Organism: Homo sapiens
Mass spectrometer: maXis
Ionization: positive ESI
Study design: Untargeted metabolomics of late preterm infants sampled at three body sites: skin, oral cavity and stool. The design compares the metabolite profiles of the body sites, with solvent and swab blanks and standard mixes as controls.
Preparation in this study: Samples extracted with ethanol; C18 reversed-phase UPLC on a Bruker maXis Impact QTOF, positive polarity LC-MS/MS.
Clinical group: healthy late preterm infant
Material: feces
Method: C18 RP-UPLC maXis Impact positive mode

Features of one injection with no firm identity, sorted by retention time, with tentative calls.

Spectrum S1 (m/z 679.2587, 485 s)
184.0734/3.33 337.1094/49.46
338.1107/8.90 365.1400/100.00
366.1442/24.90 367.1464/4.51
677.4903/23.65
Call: Tentative formulas, best first: C33H43O15+ (86% of fragment height); C31H44NaO15+ (86% of fragment height).

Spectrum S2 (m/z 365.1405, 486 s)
81.0710/4.43[C6H9+] 105.0366/3.84
149.0629/4.28 175.1485/3.74[C13H19+ loss of C7H3NaO5]
243.1046/10.05[C15H15O3+ loss of C5H7NaO2] 337.2031/4.04
365.1405/100.00[C20H22NaO5+ (precursor)]
Call: Likely formula C20H22O5 ([M+Na]+, ion C20H22NaO5+). Class: Benzene and substituted derivatives. A better scan would help confirm this.
Candidates for C20H22O5 [M+Na]+, with the chance of each: 0.18 Di(propylene glycol) dibenzoate, CC(COCC(C)OC(=O)c1ccccc1)OC(=O)c1ccccc1 | 0.14 2-(2-benzoyloxypropoxy)propyl benzoate, CC(COC(=O)c1ccccc1)OCC(C)OC(=O)c1ccccc1 | 0.06 1-(1-benzoyloxypropoxy)propyl benzoate, CCC(OC(=O)c1ccccc1)OC(CC)OC(=O)c1ccccc1 | 0.03 3-(3-benzoyloxypropoxy)propyl benzoate, O=C(OCCCOCCCOC(=O)c1ccccc1)c1ccccc1 | 0.59 something else

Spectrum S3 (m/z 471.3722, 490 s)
83.0866/4.62[C6H11+] 97.1033/15.27[C7H13+]
107.0868/4.88[C8H11+] 121.1060/2.40
123.1207/2.62 125.0980/44.07[C8H13O+]
126.1016/5.48 135.0848/5.03
143.1078/8.03[C8H15O2+] 147.1219/2.52
153.0947/3.52 171.1033/47.66[C9H15O3+]
172.1079/3.19 189.1135/100.00[C9H17O4+]
190.1178/13.07 251.0478/4.14
261.1115/4.26 307.1136/7.48
363.1764/2.88 453.3449/3.50
455.3560/2.33 469.3272/2.86
Call: Likely formula C27H50O6 ([M+H]+, ion C27H51O6+). Class: Fatty Acyls.
Candidates for C27H50O6 [M+H]+, with the chance of each: 0.42 12-(8-carboxyoctanoyloxy)octadecanoic acid, CCCCCCC(CCCCCCCCCCC(=O)O)OC(=O)CCCCCCCC(=O)O | 0.58 something else

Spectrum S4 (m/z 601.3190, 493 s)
177.0314/3.25 179.0696/13.07
180.0748/1.53 259.0369/14.86
309.2814/1.91[C20H37O2+] 315.1003/38.92
316.1031/5.04 365.1416/1.78
371.1275/1.71[C15H25NaO7P+] 427.1921/1.49
443.1861/3.37 445.2003/2.11
471.1829/8.92 472.1849/2.33
499.2496/10.74 500.2520/2.39
501.2632/4.44 527.2441/14.86[C24H41NaO9P+ loss of C4H10O]
528.2483/4.83 545.2543/16.24[C24H43NaO10P+ loss of C4H8]
546.2584/4.22 601.3192/100.00[C28H51NaO10P+ (precursor)]
Call: Best ion formula, uncertain: C28H51NaO10P+. A better scan would help confirm this.

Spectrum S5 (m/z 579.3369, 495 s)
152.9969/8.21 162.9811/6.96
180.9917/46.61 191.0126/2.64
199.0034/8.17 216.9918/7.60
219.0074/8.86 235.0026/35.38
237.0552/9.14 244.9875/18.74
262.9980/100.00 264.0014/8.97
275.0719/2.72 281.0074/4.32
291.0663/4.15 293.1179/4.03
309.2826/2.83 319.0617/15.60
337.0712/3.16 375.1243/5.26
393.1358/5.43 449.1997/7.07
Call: Best ion formula, uncertain: C28H52O10P+. A better scan would help confirm this.

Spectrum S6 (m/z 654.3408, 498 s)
337.0297/2.96 337.1086/100.00
338.1112/29.05 339.1154/3.30
393.0913/5.03 525.1882/7.53
526.1844/2.02 581.2491/28.52[C29H43O8P2+ loss of C4H11N]
582.2529/10.44 637.3140/24.61[C33H51O8P2+ loss of NH3]
638.3192/8.42
Call: Best ion formula, uncertain: C33H54NO8P2+.
Candidates for C33H50O8P2 [M+NH4]+, with the chance of each: 0.44 CC(C)(C)c1ccc(OP2(=O)OCC3(CO2)COP(=O)(Oc2ccc(C(C)(C)C)cc2C(C)(C)C)OC3)c(C(C)(C)C)c1 | 0.56 something else

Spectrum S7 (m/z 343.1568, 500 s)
105.0349/77.00[C7H5O+] 106.0387/4.06
163.0776/100.00[C10H11O2+ loss of C10H12O3] 164.0802/11.33
Call: Tentatively Di(propylene glycol) dibenzoate, CC(COCC(C)OC(=O)c1ccccc1)OC(=O)c1ccccc1 (C20H22O5, [M+H]+).
Candidates for C20H22O5 [M+H]+, with the chance of each: 0.61 Di(propylene glycol) dibenzoate, CC(COCC(C)OC(=O)c1ccccc1)OC(=O)c1ccccc1 | 0.11 2-(2-benzoyloxypropoxy)propyl benzoate, CC(COC(=O)c1ccccc1)OCC(C)OC(=O)c1ccccc1 | 0.10 3-(3-benzoyloxypropoxy)propyl benzoate, O=C(OCCCOCCCOC(=O)c1ccccc1)c1ccccc1 | 0.09 2-(1-benzoyloxypropan-2-yloxy)propyl benzoate, CC(COC(=O)c1ccccc1)OC(C)COC(=O)c1ccccc1 | 0.09 something else

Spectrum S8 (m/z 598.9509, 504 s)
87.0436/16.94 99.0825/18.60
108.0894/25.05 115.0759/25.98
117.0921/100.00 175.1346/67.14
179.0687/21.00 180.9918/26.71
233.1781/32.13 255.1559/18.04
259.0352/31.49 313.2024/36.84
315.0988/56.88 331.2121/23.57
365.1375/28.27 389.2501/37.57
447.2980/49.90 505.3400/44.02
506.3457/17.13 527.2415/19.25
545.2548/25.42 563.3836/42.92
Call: By mass alone: 99.0825 C6H11O+, 87.0436 C4H7O2+.

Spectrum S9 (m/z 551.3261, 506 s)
261.1121/2.11[C15H17O4+] 337.1065/2.96
338.1065/2.11 449.2532/9.67[C29H34FO3+ loss of C4H10N2O]
450.2579/2.88 451.2757/6.24
477.2534/11.89[C29H34FN2O3+ loss of C4H10O] 478.2625/2.38
495.2556/4.57 549.3112/8.38
549.3904/2.17 551.3267/100.00[C33H44FN2O4+ (precursor)]
Call: Likely formula C33H43FN2O4 ([M+H]+, ion C33H44FN2O4+). A better scan would help confirm this.
Candidates for C33H43FN2O4 [M+H]+, with the chance of each: 0.27 Cc1nc2c(cc(C3CCC(C)(C)CC3)n2C)c(-c2cc(F)c3c(c2C)CCCO3)c1C(OC(C)(C)C)C(=O)O | 0.73 something else

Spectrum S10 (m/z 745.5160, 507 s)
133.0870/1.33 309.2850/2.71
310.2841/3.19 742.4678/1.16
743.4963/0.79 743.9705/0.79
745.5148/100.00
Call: Best ion formula, uncertain: C38H74NaO12+. Another ion of the same compound would help confirm this.

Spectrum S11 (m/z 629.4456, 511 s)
81.0319/2.22 117.0914/10.05[C6H13O2+]
153.0685/2.19 161.1318/2.70
175.1353/7.54[C9H19O3+] 233.1775/4.06[C12H25O4+]
313.1968/2.91 317.2119/12.54
318.2176/3.42 319.2259/3.29
331.2106/2.14 335.2221/64.99
336.1631/2.22 336.2263/9.44
337.1063/4.68 337.2329/3.37[C18H34NaO4+]
389.2598/3.31 447.2982/4.22
505.3365/2.17 627.4329/11.17
627.9246/2.19 629.4442/100.00[C36H62NaO7+ (precursor)]
Call: Likely formula C36H62O7 ([M+Na]+, ion C36H62NaO7+).

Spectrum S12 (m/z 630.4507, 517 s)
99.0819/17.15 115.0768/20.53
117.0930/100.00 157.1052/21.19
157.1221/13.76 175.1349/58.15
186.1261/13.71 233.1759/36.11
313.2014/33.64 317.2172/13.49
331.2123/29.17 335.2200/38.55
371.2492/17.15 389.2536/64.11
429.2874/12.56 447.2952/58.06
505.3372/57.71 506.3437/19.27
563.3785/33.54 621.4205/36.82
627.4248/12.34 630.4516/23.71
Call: By mass alone: 117.0930 C6H13O2+. Tentative formulas, best first: C41H60NO4+ (91% of fragment height).

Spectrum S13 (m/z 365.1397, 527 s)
81.0713/15.77[C6H9+] 91.0565/13.78
95.0870/32.08[C7H11+] 105.0717/23.19[C8H9+]
107.0881/17.64 109.1025/26.51[C8H13+]
119.0854/11.74[C9H11+] 121.1037/11.62
123.1186/14.77 131.0862/29.59[C10H11+]
133.1018/44.31[C10H13+] 135.1177/14.32[C10H15+]
143.0867/11.49[C11H11+] 145.1030/73.19[C11H13+]
147.1181/38.50[C11H15+] 157.1029/28.76[C12H13+]
159.1185/82.03[C12H15+] 173.1343/19.01
199.1502/17.47 213.1646/14.65
241.1963/12.61 365.1405/100.00[C22H21O5+ (precursor)]
Call: Best ion formula, uncertain: C22H21O5+.

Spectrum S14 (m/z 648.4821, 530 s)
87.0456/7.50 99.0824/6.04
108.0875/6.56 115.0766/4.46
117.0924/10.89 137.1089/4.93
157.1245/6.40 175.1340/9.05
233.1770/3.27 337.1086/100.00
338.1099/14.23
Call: By mass alone: 157.1245 C9H17O2+, 99.0824 C6H11O+, 87.0456 C4H7O2+.

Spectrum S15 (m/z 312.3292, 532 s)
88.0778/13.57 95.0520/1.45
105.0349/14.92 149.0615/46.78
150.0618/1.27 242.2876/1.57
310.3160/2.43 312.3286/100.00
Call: Ion formula C20H42NO+; adduct and structure open. A better scan would help confirm this.

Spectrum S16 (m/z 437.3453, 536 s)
95.0873/5.26[C7H11+] 119.0838/5.47
121.1006/5.82[C9H13+] 135.1175/5.75[C10H15+]
149.1367/6.85 189.1646/6.79[C14H21+]
191.1822/7.89 233.1944/8.45
235.1715/6.37[C15H23O2+] 287.2393/11.49[C20H31O+ loss of C10H14O]
437.3421/100.00[C30H45O2+ (precursor)]
Call: Likely formula C30H44O2 ([M+H]+, ion C30H45O2+). A better scan would help confirm this.
Candidates for C30H44O2 [M+H]+, with the chance of each: 0.10 CC1CCC2(C)CCC3(C)C(=CC(=O)C4C5(C)C=CC(=O)C(C)(C)C5CCC43C)C2C1C (in silico) | 0.09 CC1(C)CCC2(C)CCC3(C)C(=CC(=O)C4C5(C)C=CC(=O)C(C)(C)C5CCC43C)C2C1 (in silico) | 0.81 something else

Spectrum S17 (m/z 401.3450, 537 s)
81.0716/10.53[C6H9+] 93.0721/7.51
95.0870/19.30[C7H11+] 107.0863/6.52[C8H11+]
109.1023/9.17[C8H13+] 121.1016/7.58[C9H13+]
123.1171/8.97[C9H15+] 135.1181/7.68[C10H15+]
145.1026/8.10[C11H13+] 147.1181/7.39[C11H15+]
149.0961/6.96[C10H13O+] 157.1030/7.01[C12H13+]
159.1192/12.16 173.1327/9.31[C13H17+]
175.1125/20.96[C12H15O+] 211.1496/6.94[C16H19+ loss of C11H26O2]
219.2116/7.36[C16H27+ loss of C11H18O2] 365.3226/15.38[C27H41+ loss of 2 H2O]
383.3356/33.91[C27H43O+ loss of H2O] 384.3385/10.46
399.3106/16.28 401.3441/100.00[C27H45O2+ (precursor)]
Call: Likely formula C27H44O2 ([M+H]+, ion C27H45O2+). A better scan would help confirm this.
Candidates for C27H44O2 [M+H]+, with the chance of each: 0.38 7-Oxocholesterol, CC(C)CCCC(C)C1CCC2C3C(=O)C=C4CC(O)CCC4(C)C3CCC12C | 0.07 CC(C)CCCC(C)C1CCC2C3C(=O)C=C4CCCC(O)C4(C)C3CCC12C | 0.07 alfacalcidol, C=C1C(=CC=C2CCCC3(C)C2CCC3C(C)CCCC(C)C)CC(O)CC1O | 0.06 CCCCCCCCC1CCC2C3C(=O)C=C4CC(O)CCC4(C)C3CCC12C | 0.42 something else

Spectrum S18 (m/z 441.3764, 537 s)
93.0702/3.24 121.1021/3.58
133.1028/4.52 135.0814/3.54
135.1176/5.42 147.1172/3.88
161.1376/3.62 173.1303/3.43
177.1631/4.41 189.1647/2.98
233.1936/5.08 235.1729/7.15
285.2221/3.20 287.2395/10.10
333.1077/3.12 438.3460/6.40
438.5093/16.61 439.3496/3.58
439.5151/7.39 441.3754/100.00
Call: Ion formula C30H49O2+; adduct and structure open.

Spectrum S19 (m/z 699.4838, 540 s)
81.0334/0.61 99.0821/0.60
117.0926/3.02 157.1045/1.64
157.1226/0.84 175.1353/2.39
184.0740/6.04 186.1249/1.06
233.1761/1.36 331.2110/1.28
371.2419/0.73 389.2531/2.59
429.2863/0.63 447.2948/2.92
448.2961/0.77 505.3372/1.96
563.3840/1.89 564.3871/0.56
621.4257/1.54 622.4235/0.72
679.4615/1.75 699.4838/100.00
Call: A weak lead: PC 30:4, C38H68NO8P, [M+H]+. The selected precursor is its M+1 isotope peak.

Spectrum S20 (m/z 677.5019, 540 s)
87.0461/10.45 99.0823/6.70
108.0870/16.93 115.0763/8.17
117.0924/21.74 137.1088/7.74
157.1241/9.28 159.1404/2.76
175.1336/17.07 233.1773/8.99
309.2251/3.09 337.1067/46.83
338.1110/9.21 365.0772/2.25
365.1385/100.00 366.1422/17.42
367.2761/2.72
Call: Best ion formula, uncertain: C37H70N2NaO7+. A better scan would help confirm this.

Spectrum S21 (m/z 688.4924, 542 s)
99.0820/40.01[C6H11O+] 108.0858/18.74
115.0763/38.62[C6H11O2+] 117.0924/100.00[C6H13O2+]
157.1069/27.95 157.1230/37.57[C9H17O2+]
175.1340/86.72[C9H19O3+] 186.1258/19.47
233.1759/44.46[C12H25O4+] 313.2000/34.38[C17H29O5+]
331.2125/38.23[C17H31O6+] 371.2443/19.95[C20H35O6+]
389.2528/90.14[C20H37O7+] 447.2954/95.31[C23H43O8+]
448.2987/25.71 505.3379/86.82[C26H49O9+ loss of C11H21NO]
549.4938/23.29[C35H65O4+ loss of C2H5NO6] 563.3801/67.77[C29H55O10+ loss of C8H15N]
564.3849/24.13 621.4208/58.35
679.4697/49.07 680.4720/18.23
Call: Best ion formula, uncertain: C37H70NO10+. Another ion of the same compound would help confirm this.

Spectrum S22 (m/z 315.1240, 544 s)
105.0350/40.45[C7H5O+] 106.0390/3.58
149.0608/100.00[C9H9O2+ loss of C9H10O3] 150.0629/6.57
312.3312/4.34 313.3304/11.58
Call: [M+H]+ of C18H18O5; probably Diethylene glycol dibenzoate, O=C(OCCOCCOC(=O)c1ccccc1)c1ccccc1 or a near isomer.
Candidates for C18H18O5 [M+H]+, with the chance of each: 0.42 Diethylene glycol dibenzoate, O=C(OCCOCCOC(=O)c1ccccc1)c1ccccc1 | 0.58 something else
